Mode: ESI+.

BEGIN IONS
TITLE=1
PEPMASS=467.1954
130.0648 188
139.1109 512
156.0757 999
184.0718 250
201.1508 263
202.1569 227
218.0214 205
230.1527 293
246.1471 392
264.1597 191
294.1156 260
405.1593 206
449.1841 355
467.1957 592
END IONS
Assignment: Precursor loses H2O to 449.1841. Formula candidates: C22H24FN8O3+, score 0.75; C21H31N4O6S+, score 0.22. The first would be C22H23FN8O3 as [M+H]+. Under C22H24FN8O3+: fragment formulas: 449.1841 C22H22FN8O2+, 184.0718 C7H10N3O3+, 156.0757 C6H10N3O2+, 139.1109 C9H15O+, 130.0648 C9H8N+. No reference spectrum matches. Observed at 5.4 min.

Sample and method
Organism or sample type: Mus musculus
Mass spectrometer: impact
Preparation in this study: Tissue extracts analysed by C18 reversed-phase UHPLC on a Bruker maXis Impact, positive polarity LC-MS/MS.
Treatment: Trichomonas colonization
Method: C18 RP-UHPLC positive maXis Impact
Material: uterus
